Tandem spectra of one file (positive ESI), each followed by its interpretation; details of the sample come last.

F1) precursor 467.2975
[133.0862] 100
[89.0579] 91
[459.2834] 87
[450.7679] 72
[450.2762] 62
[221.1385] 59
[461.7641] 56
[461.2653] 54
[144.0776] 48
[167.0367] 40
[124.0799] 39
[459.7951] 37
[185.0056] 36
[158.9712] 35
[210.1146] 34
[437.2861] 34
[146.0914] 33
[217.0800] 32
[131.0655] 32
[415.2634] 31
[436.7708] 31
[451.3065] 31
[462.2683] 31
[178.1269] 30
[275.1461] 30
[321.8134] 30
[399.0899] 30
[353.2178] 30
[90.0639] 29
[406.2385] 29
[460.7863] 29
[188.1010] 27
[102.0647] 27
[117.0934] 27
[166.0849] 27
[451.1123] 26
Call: Losses from the precursor: CH2O to 437.2861. By mass alone: 146.0914 C5H12N3O2+, 102.0647 C3H8N3O+. No confident formula. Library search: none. RT = 3.4 min

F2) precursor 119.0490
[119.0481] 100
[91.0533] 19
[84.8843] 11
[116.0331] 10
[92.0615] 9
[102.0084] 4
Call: Ion C8H7O+, likely [M+H]+ of C8H6O; structure open. RT = 3.7 min

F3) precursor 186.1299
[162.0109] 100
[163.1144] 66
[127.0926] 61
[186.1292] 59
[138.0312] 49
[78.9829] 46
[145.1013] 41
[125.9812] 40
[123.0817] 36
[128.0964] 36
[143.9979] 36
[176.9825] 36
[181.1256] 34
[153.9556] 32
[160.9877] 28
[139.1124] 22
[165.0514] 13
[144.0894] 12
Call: No confident formula. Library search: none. RT = 4.0 min

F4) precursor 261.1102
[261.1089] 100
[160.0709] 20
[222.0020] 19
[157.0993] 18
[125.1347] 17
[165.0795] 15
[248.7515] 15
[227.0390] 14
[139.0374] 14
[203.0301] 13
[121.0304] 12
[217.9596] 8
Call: Ion formula probably C13H18NaO4+. Another ion of the same compound would help confirm this. RT = 4.3 min

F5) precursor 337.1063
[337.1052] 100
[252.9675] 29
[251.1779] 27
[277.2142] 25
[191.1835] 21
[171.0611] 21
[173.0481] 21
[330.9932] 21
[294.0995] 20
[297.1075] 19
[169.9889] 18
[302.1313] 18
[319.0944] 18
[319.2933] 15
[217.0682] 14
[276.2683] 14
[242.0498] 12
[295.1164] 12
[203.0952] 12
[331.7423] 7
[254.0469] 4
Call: Losses from the precursor: H2O to 319.0944, HNCO to 294.0995. No confident formula. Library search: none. RT = 4.5 min

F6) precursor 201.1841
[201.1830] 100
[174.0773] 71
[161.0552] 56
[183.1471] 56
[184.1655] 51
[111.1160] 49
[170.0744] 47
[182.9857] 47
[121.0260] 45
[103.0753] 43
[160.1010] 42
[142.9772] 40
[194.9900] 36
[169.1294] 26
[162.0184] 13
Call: Ion formula probably C12H25O2+. This scan alone may not settle the call. Much of the strong signal is not assigned to this ion. RT = 4.5 min

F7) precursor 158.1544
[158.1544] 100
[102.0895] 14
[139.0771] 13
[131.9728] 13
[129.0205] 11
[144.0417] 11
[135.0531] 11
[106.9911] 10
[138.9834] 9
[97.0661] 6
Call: Ion formula probably C9H20NO+. This scan alone may not settle the call. RT = 4.5 min

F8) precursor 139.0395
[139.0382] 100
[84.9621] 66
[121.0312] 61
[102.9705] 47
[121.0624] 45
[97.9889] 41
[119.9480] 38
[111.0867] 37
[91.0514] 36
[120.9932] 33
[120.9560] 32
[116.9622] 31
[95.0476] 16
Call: Ion formula probably C7H7O3+. This scan alone may not settle the call. Much of the strong signal is not assigned to this ion. RT = 4.6 min

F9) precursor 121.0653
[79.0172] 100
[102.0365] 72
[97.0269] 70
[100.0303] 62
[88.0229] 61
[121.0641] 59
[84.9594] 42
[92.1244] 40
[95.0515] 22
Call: Ion formula probably C8H9O+. This spectrum alone may not be enough to confirm it. RT = 4.8 min

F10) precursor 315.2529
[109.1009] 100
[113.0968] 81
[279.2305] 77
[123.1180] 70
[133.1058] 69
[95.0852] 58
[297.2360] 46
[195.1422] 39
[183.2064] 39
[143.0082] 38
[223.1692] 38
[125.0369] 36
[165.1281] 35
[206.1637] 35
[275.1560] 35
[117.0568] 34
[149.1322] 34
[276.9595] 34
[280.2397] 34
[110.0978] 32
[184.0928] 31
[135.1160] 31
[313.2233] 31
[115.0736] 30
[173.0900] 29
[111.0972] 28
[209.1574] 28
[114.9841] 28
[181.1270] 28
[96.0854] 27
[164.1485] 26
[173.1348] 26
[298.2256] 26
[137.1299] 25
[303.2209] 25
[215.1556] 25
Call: Ion formula probably C18H35O4+. Much of the strong signal is not assigned to this ion. RT = 4.9 min

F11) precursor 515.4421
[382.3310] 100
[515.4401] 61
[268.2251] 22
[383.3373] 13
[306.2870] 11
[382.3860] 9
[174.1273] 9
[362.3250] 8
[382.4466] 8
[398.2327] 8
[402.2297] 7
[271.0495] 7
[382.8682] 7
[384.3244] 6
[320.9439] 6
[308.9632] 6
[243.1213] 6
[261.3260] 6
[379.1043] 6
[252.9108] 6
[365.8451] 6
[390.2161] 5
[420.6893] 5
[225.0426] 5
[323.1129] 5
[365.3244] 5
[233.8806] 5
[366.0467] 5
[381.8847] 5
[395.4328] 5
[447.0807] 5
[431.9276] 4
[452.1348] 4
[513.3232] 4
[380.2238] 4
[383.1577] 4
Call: Candidate ion formulas, none certain: C29H59N2O5+ (50% of fragment height). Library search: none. RT = 5.1 min

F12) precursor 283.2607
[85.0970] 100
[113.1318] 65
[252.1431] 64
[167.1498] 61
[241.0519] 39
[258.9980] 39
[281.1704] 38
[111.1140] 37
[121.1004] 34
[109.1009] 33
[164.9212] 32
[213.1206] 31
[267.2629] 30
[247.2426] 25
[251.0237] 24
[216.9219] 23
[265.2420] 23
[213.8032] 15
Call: By mass alone: 113.1318 C8H17+, 109.1009 C8H13+. No confident formula. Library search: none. RT = 5.2 min

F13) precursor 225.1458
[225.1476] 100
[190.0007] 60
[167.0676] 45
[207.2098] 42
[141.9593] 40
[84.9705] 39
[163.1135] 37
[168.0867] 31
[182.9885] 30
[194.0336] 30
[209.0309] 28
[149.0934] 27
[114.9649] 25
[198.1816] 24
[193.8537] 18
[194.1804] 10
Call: Composition C11H22NaO3+; not identified further. Another ion of the same compound would help confirm this. Much of the strong signal is not assigned to this ion. RT = 5.2 min

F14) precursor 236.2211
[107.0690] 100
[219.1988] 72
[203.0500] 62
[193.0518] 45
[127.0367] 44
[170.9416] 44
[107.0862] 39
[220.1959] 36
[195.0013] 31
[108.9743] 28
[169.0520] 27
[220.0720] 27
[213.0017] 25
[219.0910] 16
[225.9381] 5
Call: By mass alone: 107.0690 C4H11O3+. No confident formula. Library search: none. RT = 5.3 min

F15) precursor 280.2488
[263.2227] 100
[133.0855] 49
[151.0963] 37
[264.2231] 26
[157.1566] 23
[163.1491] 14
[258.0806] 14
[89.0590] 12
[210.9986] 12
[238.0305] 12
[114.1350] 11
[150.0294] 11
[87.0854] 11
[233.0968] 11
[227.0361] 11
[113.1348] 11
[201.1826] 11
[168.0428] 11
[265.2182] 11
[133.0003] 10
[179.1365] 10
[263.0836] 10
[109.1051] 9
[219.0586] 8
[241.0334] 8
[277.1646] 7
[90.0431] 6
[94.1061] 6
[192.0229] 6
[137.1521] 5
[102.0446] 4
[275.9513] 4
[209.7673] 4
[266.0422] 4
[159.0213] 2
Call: Losses from the precursor: NH3 to 263.2227. No confident formula. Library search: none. RT = 5.3 min

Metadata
Study organism: Homo sapiens
MS platform: maXis
Method: UPLC-Q-TOF maXis positive mode
Material: personal beauty product
Study: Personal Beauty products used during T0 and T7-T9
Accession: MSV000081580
